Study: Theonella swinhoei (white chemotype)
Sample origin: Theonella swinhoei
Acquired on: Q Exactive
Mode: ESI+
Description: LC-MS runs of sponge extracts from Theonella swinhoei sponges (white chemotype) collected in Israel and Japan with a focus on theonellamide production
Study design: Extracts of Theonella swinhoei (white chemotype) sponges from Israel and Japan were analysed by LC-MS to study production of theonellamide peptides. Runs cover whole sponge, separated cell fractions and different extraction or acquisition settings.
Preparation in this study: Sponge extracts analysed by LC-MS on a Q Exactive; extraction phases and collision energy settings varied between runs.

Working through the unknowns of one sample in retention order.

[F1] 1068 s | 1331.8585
92.105/9.12%,167.068/5.76% C7H12NaO3+,197.079/4.04% C8H14NaO4+,211.095/12.41% C9H16NaO4+,281.168/4.66%,481.314/100.00%,482.318/33.64%,929.763/4.39%,1139.728/4.15% C63H104NaO16+
Identity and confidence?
Ion formula probably C72H124NaO20+.

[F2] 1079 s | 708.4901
57.071/72.46% C4H9+ from *C(C)(C)C,58.074/6.77%,73.029/12.45% C3H5O2+,87.045/11.80% C4H7O2+,89.060/100.00% C4H9O2+ from *CCOCCO,121.066/16.28% C8H9O+,133.087/7.32% C6H13O3+ from *CCOCCOCCO,147.081/13.24% C10H11O+,233.190/7.84% C16H25O+ from *CCOc1ccc(C(C)(C)CC(C)(C)C)cc1,376.172/7.23%
What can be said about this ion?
Likely Octoxynol-11, CC(C)(C)CC(C)(C)c1ccc(OCCOCCOCCOCCOCCOCCOCCOCCOCCOCCOCCO)cc1 (C36H66O12, [M+NH4]+). Class: Benzene and substituted derivatives.
Chance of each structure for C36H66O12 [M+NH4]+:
Octoxynol-11, CC(C)(C)CC(C)(C)c1ccc(OCCOCCOCCOCCOCCOCCOCCOCCOCCOCCOCCO)cc1: 0.73
CCCCCCCCc1ccc(OCCOCCOCCOCCOCCOCCOCCOCCOCCOCCOCCO)cc1: 0.03
something else: 0.24

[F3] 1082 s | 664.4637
53.901/5.28%,57.071/88.72% C4H9+,70.071/6.26%,73.029/9.74% C3H5O2+,77.977/6.19%,81.071/7.33% C6H9+,87.045/8.19% C4H7O2+,89.060/100.00% C4H9O2+,92.105/24.99%,108.956/7.48%,121.065/48.44% C8H9O+,122.069/8.71%,139.894/7.12%,147.081/16.21% C10H11O+,233.190/10.94% C16H25O+,466.750/7.19%,473.379/6.68%
What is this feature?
[M+NH4]+ of C34H62O11; best candidate, uncertain: Oxtoxynol-10, CC(C)(C)CC(C)(C)c1ccc(OCCOCCOCCOCCOCCOCCOCCOCCOCCOCCO)cc1.
Chance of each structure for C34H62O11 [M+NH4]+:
Oxtoxynol-10, CC(C)(C)CC(C)(C)c1ccc(OCCOCCOCCOCCOCCOCCOCCOCCOCCOCCO)cc1: 0.59
CCCCCC(C)(C)c1ccc(OCCOCCOCCOCCOCCOCCOCCOCCOCCOCCO)cc1: 0.04
something else: 0.37

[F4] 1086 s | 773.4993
58.969/5.51%,67.055/39.04% C5H7+,76.963/6.55%,81.071/8.73% C6H9+,82.949/6.62%,105.070/14.82% C8H9+,106.113/7.05%,109.102/100.00% C8H13+,119.086/7.11% C9H11+,121.101/10.66% C9H13+,145.101/9.44% C11H13+,149.096/12.95% C10H13O+,193.103/6.38% C15H13+,332.410/8.03%,523.958/7.07%,528.366/7.84%,541.205/7.18%,589.976/8.12%,602.602/8.27%,734.903/7.97%,769.789/8.13%
What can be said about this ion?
[M+H]+ of C48H68O8; best candidate, uncertain: 19'-Hexanoyloxyfucoxanthin, CCCCCC(=O)OCC(C=C=C1C(C)(C)CC(OC(C)=O)CC1(C)O)=CC=CC(C)=CC=CC=C(C)C=CC=C(C)C(=O)CC12OC1(C)CC(O)CC2(C)C.
Chance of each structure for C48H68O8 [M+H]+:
19'-Hexanoyloxyfucoxanthin, CCCCCC(=O)OCC(C=C=C1C(C)(C)CC(OC(C)=O)CC1(C)O)=CC=CC(C)=CC=CC=C(C)C=CC=C(C)C(=O)CC12OC1(C)CC(O)CC2(C)C: 0.66
something else: 0.34

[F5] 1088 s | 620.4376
57.071/65.87% C4H9+,73.029/10.72% C3H5O2+,76.881/5.48%,89.061/100.00% C4H9O2+,121.065/37.13% C8H9O+,147.081/10.81% C10H11O+,215.892/6.96%,278.041/6.68%,292.360/6.61%,360.848/6.65%,608.133/7.32%
What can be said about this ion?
Ion C32H62NO10+, likely [M+NH4]+ of C32H58O10; structure open. Class: Benzene and substituted derivatives.
Chance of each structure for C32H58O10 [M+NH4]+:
Igepal CA, CC(C)(C)CC(C)(C)c1ccc(OCCOCCOCCOCCOCCOCCOCCOCCOCCO)cc1: 0.45
CCCCCCCCc1ccc(OCCOCCOCCOCCOCCOCCOCCOCCOCCO)cc1: 0.04
something else: 0.51

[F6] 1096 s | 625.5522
69.071/4.61% C5H9+,70.066/100.00% C4H8N+,95.086/4.76% C7H11+,113.071/4.15% C5H9N2O+,115.087/71.68% C5H11N2O+,116.071/15.04% C5H10NO2+
What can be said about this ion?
Ion C37H73N2O5+, likely [M+H]+ of C37H72N2O5; structure open.
Chance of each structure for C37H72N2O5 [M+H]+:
Ornithine-containing lipid, CC(C)CCCCCCCCCCCC(=O)OC(CCCCCCCCCCCC(C)C)CC(=O)NC(CCCN)C(=O)O: 0.13
5-amino-2-(9-decanoyloxydocosanoylamino)pentanoic acid, CCCCCCCCCCCCCC(CCCCCCCC(=O)NC(CCCN)C(=O)O)OC(=O)CCCCCCCCC: 0.03
CCCCCCCCCCCCCCCC(=O)OC(CCCCCCCC)CCCCCCC(=O)NC(CCCN)C(=O)O: 0.03
something else: 0.81

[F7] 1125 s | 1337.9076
93.071/71.97% C7H9+,95.050/66.94% C6H7O+,95.086/73.68% C7H11+,97.065/43.70% C6H9O+,99.081/16.83% C6H11O+,105.070/74.61% C8H9+,107.086/100.00% C8H11+,109.065/25.51% C7H9O+,109.102/44.97% C8H13+,111.081/16.37% C7H11O+,117.070/16.85% C9H9+,119.086/58.30% C9H11+,121.102/47.58% C9H13+,123.081/71.14% C8H11O+,125.096/17.49% C8H13O+,131.086/33.57% C10H11+,133.101/49.19% C10H13+,135.117/38.43% C10H15+,137.096/17.21% C9H13O+,143.086/19.86% C11H11+,145.101/52.29% C11H13+,147.117/40.01% C11H15+,149.133/25.10% C11H17+,159.117/32.47% C12H15+,161.133/23.58% C12H17+,163.112/18.48% C11H15O+,171.117/20.96% C13H15+,173.133/19.43% C13H17+
What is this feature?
Ion formula probably C74H129O20+.
Chance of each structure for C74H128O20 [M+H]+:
Misakinolide A, COC1CC(C)OC(CCC(C)C(O)C(C)C2OC(=O)C(C)=CCC(O)CC3C=CCC(CC(OC)C(C)C(O)CC(O)C(C)C(C(C)C(O)C(C)CCC4CC(OC)CC(C)O4)OC(=O)C(C)=CCC(O)CC4C=CCC(CC(OC)C(C)C(O)CC(O)C2C)O4)O3)C1: 0.14
something else: 0.86

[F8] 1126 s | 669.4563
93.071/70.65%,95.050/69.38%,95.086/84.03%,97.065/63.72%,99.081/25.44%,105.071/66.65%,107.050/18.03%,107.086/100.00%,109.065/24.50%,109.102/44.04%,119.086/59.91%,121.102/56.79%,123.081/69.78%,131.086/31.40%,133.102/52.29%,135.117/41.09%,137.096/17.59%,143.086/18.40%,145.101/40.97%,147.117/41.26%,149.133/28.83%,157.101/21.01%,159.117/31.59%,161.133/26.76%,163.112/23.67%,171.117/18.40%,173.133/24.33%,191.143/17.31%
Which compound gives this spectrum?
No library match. Formula candidates: C37H65O10+ (100% of fragment height). The first would be C37H64O10 as [M+H]+. Assuming C37H65O10+: assigned ions: 191.143 C13H19O+, 173.133 C13H17+, 171.117 C13H15+, 163.112 C11H15O+, 161.133 C12H17+, 159.117 C12H15+, 157.101 C12H13+, 149.133 C11H17+, 147.117 C11H15+, 145.101 C11H13+, 143.086 C11H11+, 137.096 C9H13O+, 135.117 C10H15+, 133.102 C10H13+, 131.086 C10H11+, 123.081 C8H11O+, 121.102 C9H13+, 119.086 C9H11+, 109.102 C8H13+, 109.065 C7H9O+, 107.086 C8H11+, 107.050 C7H7O+, 105.071 C8H9+, 99.081 C6H11O+, 97.065 C6H9O+, 95.086 C7H11+, 95.050 C6H7O+, 93.071 C7H9+.

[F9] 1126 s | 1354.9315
95.050/71.97% C6H7O+,95.086/78.22% C7H11+,97.065/50.73% C6H9O+,99.081/17.30% C6H11O+,105.070/73.58% C8H9+,107.086/100.00% C8H11+,109.065/23.50% C7H9O+,109.102/48.66% C8H13+,111.081/19.17% C7H11O+,117.070/16.61% C9H9+,119.086/56.98% C9H11+,121.102/52.88% C9H13+,123.081/80.13% C8H11O+,125.096/22.95% C8H13O+,131.086/32.13% C10H11+,133.101/43.73% C10H13+,135.117/38.67% C10H15+,137.096/20.35% C9H13O+,143.086/18.58% C11H11+,145.101/46.24% C11H13+,147.117/40.09% C11H15+,149.133/24.06% C11H17+,157.101/19.19% C12H13+,159.117/33.13% C12H15+,161.133/20.57% C12H17+,163.112/20.84% C11H15O+,171.117/19.21% C13H15+,173.133/24.40% C13H17+
What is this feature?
[M+NH4]+ of C74H128O20; a weak lead is COC1CC(C)OC(CCC(C)C(O)C(C)C2OC(=O)C(C)=CCC(O)CC3C=CCC(CC(OC)C(C)C(O)CC(O)C(C)C(C(C)C(O)C(C)CCC4CC(OC)CC(C)O4)OC(=O)C(C)=CCC(O)CC4C=CCC(CC(CO)C(C)C(O)CC(O)C2C)O4)O3)C1 or something close to it.
Chance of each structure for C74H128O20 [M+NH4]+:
Misakinolide A, COC1CC(C)OC(CCC(C)C(O)C(C)C2OC(=O)C(C)=CCC(O)CC3C=CCC(CC(OC)C(C)C(O)CC(O)C(C)C(C(C)C(O)C(C)CCC4CC(OC)CC(C)O4)OC(=O)C(C)=CCC(O)CC4C=CCC(CC(OC)C(C)C(O)CC(O)C2C)O4)O3)C1: 0.26
COC1CC(C)OC(CCC(C)C(O)C(C)C2OC(=O)C(C)=CCC(O)CC3C=CCC(CC(OC)C(C)C(O)CC(O)C(C)C(O)C(C)C(C(C)CCC4CC(OC)CC(C)O4)OC(=O)C(C)=CCC(O)CC4C=CCC(CC(OC)C(C)C(O)CC(O)C2C)O4)O3)C1: 0.04
COC1CC(C)OC(CCC(C)C(O)C(C)C2OC(=O)C(C)=CCC(O)CC3C=CCC(CC(OC)C(C)C(O)CC(O)C(C)C(C(C)C(O)C(C)CCC4CC(OC)CC(C)O4)OC(=O)C(C)=CCC(O)CC4C=CCC(CC(CO)C(C)C(O)CC(O)C2C)O4)O3)C1: 0.03
something else: 0.67

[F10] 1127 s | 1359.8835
167.068/11.33% C7H12NaO3+,211.094/15.06% C9H16NaO4+,281.173/7.65% C14H26NaO4+,335.220/10.07% C18H32NaO4+,363.178/9.47% C18H28NaO6+,463.303/4.74%,477.322/7.48%,495.330/100.00%,496.333/21.61%,691.439/4.53%
Identity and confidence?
Ion formula probably C74H128NaO20+.
Chance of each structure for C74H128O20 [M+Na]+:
Misakinolide A, COC1CC(C)OC(CCC(C)C(O)C(C)C2OC(=O)C(C)=CCC(O)CC3C=CCC(CC(OC)C(C)C(O)CC(O)C(C)C(C(C)C(O)C(C)CCC4CC(OC)CC(C)O4)OC(=O)C(C)=CCC(O)CC4C=CCC(CC(OC)C(C)C(O)CC(O)C2C)O4)O3)C1: 0.30
something else: 0.70

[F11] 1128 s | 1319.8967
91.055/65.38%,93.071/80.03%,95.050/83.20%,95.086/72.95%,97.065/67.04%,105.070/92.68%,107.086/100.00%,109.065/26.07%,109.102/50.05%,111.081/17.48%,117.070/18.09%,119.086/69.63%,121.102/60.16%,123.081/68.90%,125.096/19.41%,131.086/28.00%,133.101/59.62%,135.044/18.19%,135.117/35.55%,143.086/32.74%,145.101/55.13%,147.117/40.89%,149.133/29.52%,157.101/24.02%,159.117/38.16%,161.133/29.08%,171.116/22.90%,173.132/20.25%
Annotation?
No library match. No confident formula. Small ions: 161.133 C12H17+, 159.117 C12H15+, 149.133 C11H17+, 147.117 C11H15+, 145.101 C11H13+, 143.086 C11H11+, 135.117 C10H15+, 133.101 C10H13+, 131.086 C10H11+, 123.081 C8H11O+, 121.102 C9H13+, 119.086 C9H11+, 117.070 C9H9+, 109.102 C8H13+, 109.065 C7H9O+, 107.086 C8H11+, 105.070 C8H9+, 97.065 C6H9O+, 95.086 C7H11+, 95.050 C6H7O+, 93.071 C7H9+, 91.055 C7H7+. Possible markers: 91.055 (benzyl or tropylium).

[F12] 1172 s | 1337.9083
93.071/73.63% C7H9+,95.050/67.92% C6H7O+,95.086/80.42% C7H11+,97.065/52.39% C6H9O+,99.081/18.42% C6H11O+,105.070/73.88% C8H9+,107.086/100.00% C8H11+,109.065/19.12% C7H9O+,109.102/55.66% C8H13+,119.086/56.20% C9H11+,121.102/50.15% C9H13+,123.081/63.28% C8H11O+,125.097/18.09% C8H13O+,131.086/25.78% C10H11+,133.101/46.51% C10H13+,135.117/42.80% C10H15+,137.096/17.19% C9H13O+,143.086/22.31% C11H11+,145.101/48.46% C11H13+,147.117/45.51% C11H15+,149.133/25.83% C11H17+,157.101/17.46% C12H13+,159.117/38.06% C12H15+,161.133/23.54% C12H17+,163.111/24.22% C11H15O+,171.117/19.48% C13H15+,173.133/23.10% C13H17+,175.148/15.98%
What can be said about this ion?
Ion formula probably C74H129O20+.
Chance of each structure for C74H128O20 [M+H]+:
Misakinolide A, COC1CC(C)OC(CCC(C)C(O)C(C)C2OC(=O)C(C)=CCC(O)CC3C=CCC(CC(OC)C(C)C(O)CC(O)C(C)C(C(C)C(O)C(C)CCC4CC(OC)CC(C)O4)OC(=O)C(C)=CCC(O)CC4C=CCC(CC(OC)C(C)C(O)CC(O)C2C)O4)O3)C1: 0.14
something else: 0.86

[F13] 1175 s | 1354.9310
95.050/87.06% C6H7O+,95.086/92.29% C7H11+,97.065/67.53% C6H9O+,99.081/22.33% C6H11O+,105.070/94.04% C8H9+,107.050/26.66% C7H7O+,107.086/100.00% C8H11+,109.065/28.61% C7H9O+,109.102/51.76% C8H13+,111.080/24.19% C7H11O+,119.086/66.41% C9H11+,121.102/72.31% C9H13+,123.081/84.33% C8H11O+,125.096/21.74% C8H13O+,131.086/44.60% C10H11+,133.101/63.38% C10H13+,135.117/37.28% C10H15+,137.096/26.29% C9H13O+,143.086/25.59% C11H11+,145.101/49.02% C11H13+,147.117/47.09% C11H15+,149.133/31.79% C11H17+,157.101/24.77% C12H13+,159.117/30.81% C12H15+,161.133/26.32% C12H17+,163.112/23.99% C11H15O+,171.117/30.22% C13H15+,173.133/26.56% C13H17+
What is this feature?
[M+NH4]+ of C74H128O20; a weak lead is COC1CC(C)OC(CCC(C)C(O)C(C)C2OC(=O)C(C)=CCC(O)CC3C=CCC(CC(OC)C(C)C(O)CC(O)C(C)C(C(C)C(O)C(C)CCC4CC(OC)CC(C)O4)OC(=O)C(C)=CCC(O)CC4C=CCC(CC(CO)C(C)C(O)CC(O)C2C)O4)O3)C1 or something close to it.
Chance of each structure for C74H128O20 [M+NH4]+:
Misakinolide A, COC1CC(C)OC(CCC(C)C(O)C(C)C2OC(=O)C(C)=CCC(O)CC3C=CCC(CC(OC)C(C)C(O)CC(O)C(C)C(C(C)C(O)C(C)CCC4CC(OC)CC(C)O4)OC(=O)C(C)=CCC(O)CC4C=CCC(CC(OC)C(C)C(O)CC(O)C2C)O4)O3)C1: 0.26
COC1CC(C)OC(CCC(C)C(O)C(C)C2OC(=O)C(C)=CCC(O)CC3C=CCC(CC(OC)C(C)C(O)CC(O)C(C)C(O)C(C)C(C(C)CCC4CC(OC)CC(C)O4)OC(=O)C(C)=CCC(O)CC4C=CCC(CC(OC)C(C)C(O)CC(O)C2C)O4)O3)C1: 0.04
COC1CC(C)OC(CCC(C)C(O)C(C)C2OC(=O)C(C)=CCC(O)CC3C=CCC(CC(OC)C(C)C(O)CC(O)C(C)C(C(C)C(O)C(C)CCC4CC(OC)CC(C)O4)OC(=O)C(C)=CCC(O)CC4C=CCC(CC(CO)C(C)C(O)CC(O)C2C)O4)O3)C1: 0.03
something else: 0.67

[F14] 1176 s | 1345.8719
167.068/22.30% C7H12NaO3+,211.094/27.25% C9H16NaO4+,219.100/7.31% C11H16NaO3+,263.162/5.55% C14H24NaO3+,281.173/15.09% C14H26NaO4+,321.204/4.36% C17H30NaO4+,335.220/9.54% C18H32NaO4+,363.178/18.36% C18H28NaO6+,407.203/5.10% C29H27O2+,463.304/9.92% C25H44NaO6+,477.328/4.78%,481.314/94.29%,482.317/22.62%,495.329/100.00%,496.333/22.80%,677.425/5.02%,691.438/4.02%
Identity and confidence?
Ion C73H126NaO20+, likely [M+Na]+ of C73H126O20; structure open.
Chance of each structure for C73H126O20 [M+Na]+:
COC1CC(C)OC(CCC(C)C(O)C(C)C2OC(=O)C(C)=CCC(O)CC3C=CCC(CC(OC)C(C)C(O)CC(O)C(C)C(C(C)C(O)C(C)CCC4CC(OC)CC(C)O4)OC(=O)C(C)=CCC(O)CC4C=CCC(CC(OC)CC(O)CC(O)C2C)O4)O3)C1: 0.16
bistheonellide C, COC1CC(C)OC(CCC(C)C(O)C(C)C2OC(=O)C(C)=CCC(O)CC3C=CCC(CC(OC)C(C)C(O)CC(O)C(C)C(C(C)C(O)C(C)CCC4CC(OC)CC(C)O4)OC(=O)C(C)=CCC(O)CC4C=CCC(CC(O)C(C)C(O)CC(O)C2C)O4)O3)C1: 0.05
COC1CC(C)OC(CCC(C)C(O)C(C)C2CC(O)CC(O)C(C)C(OC)CC3CC=CC(CC(O)CC=C(C)C(=O)OC(C(C)C(O)C(C)CCC4CC(OC)CC(C)O4)C(C)C(O)CC(O)C(C)C(OC)CC4CC=CC(CC(O)CC=C(C)C(=O)O2)O4)O3)C1 (in silico): 0.04
something else: 0.75

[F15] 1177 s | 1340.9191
93.071/64.40% C7H9+,95.050/71.53% C6H7O+,95.086/76.22% C7H11+,97.065/43.90% C6H9O+,99.081/17.04% C6H11O+,105.070/73.05% C8H9+,107.050/20.07% C7H7O+,107.086/100.00% C8H11+,109.065/19.18% C7H9O+,109.102/38.01% C8H13+,111.081/23.86% C7H11O+,117.070/11.23% C9H9+,119.086/65.19% C9H11+,121.102/43.92% C9H13+,123.081/73.68% C8H11O+,123.117/24.07% C9H15+,125.096/20.07% C8H13O+,131.086/32.20% C10H11+,133.101/50.39% C10H13+,135.117/45.19% C10H15+,145.102/37.60% C11H13+,147.117/37.45% C11H15+,149.133/21.31% C11H17+,157.101/18.36% C12H13+,159.117/41.14% C12H15+,163.112/17.57% C11H15O+,171.117/29.30% C13H15+,173.132/21.41%
What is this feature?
Ion formula probably C73H130NO20+.

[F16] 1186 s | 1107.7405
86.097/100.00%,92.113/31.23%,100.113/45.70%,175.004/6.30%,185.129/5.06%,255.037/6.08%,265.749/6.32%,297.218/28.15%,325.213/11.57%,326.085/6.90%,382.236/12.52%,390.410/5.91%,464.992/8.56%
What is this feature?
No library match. No confident formula. Small ions: 100.113 C6H14N+, 86.097 C5H12N+. Possible markers: 86.097 (leucine or isoleucine immonium).

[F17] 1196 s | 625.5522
54.948/5.16%,57.054/6.22%,70.066/100.00% C4H8N+,92.105/30.49%,115.087/68.65% C5H11N2O+,116.071/11.75% C5H10NO2+,118.010/6.05%,129.138/6.38% C7H17N2+,194.995/6.53%,274.977/7.04%,275.210/7.53%,398.868/6.16%,580.951/7.03%,599.260/8.44%
Best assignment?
Ion C37H73N2O5+, likely [M+H]+ of C37H72N2O5; structure open. This scan alone may not settle the call.
Chance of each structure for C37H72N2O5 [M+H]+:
Ornithine-containing lipid, CC(C)CCCCCCCCCCCC(=O)OC(CCCCCCCCCCCC(C)C)CC(=O)NC(CCCN)C(=O)O: 0.16
CCCCCCCCCCCCCCC(CC(=O)NC(CCCN)C(=O)O)OC(=O)CCCCCCCCCCCC(C)C (in silico): 0.04
something else: 0.80

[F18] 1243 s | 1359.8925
167.068/10.14% C7H12NaO3+,211.095/19.32% C9H16NaO4+,269.136/4.76% C12H22NaO5+,281.171/6.03%,335.218/9.55%,363.179/8.48% C18H28NaO6+,407.203/5.63% C29H27O2+,463.303/5.58%,477.320/5.84% C26H46NaO6+,495.330/100.00%,496.334/35.55%
Annotation?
Ion formula probably C74H128NaO20+.
Chance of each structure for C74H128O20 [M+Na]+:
Misakinolide A, COC1CC(C)OC(CCC(C)C(O)C(C)C2OC(=O)C(C)=CCC(O)CC3C=CCC(CC(OC)C(C)C(O)CC(O)C(C)C(C(C)C(O)C(C)CCC4CC(OC)CC(C)O4)OC(=O)C(C)=CCC(O)CC4C=CCC(CC(OC)C(C)C(O)CC(O)C2C)O4)O3)C1: 0.30
something else: 0.70

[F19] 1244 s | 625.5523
56.896/4.84%,60.082/5.26% C3H10N+,70.066/100.00% C4H8N+,79.011/5.58%,99.998/5.80%,115.087/68.90% C5H11N2O+,116.071/14.77% C5H10NO2+,121.154/6.11%,258.293/7.60%,288.865/6.14%,363.438/7.03%,503.511/6.20%
Annotation?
Ion C37H73N2O5+, likely [M+H]+ of C37H72N2O5; structure open.
Chance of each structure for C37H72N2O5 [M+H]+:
Ornithine-containing lipid, CC(C)CCCCCCCCCCCC(=O)OC(CCCCCCCCCCCC(C)C)CC(=O)NC(CCCN)C(=O)O: 0.13
5-amino-2-(9-decanoyloxydocosanoylamino)pentanoic acid, CCCCCCCCCCCCCC(CCCCCCCC(=O)NC(CCCN)C(=O)O)OC(=O)CCCCCCCCC: 0.03
CCCCCCCCCCCCCCCC(=O)OC(CCCCCCCC)CCCCCCC(=O)NC(CCCN)C(=O)O: 0.03
something else: 0.81
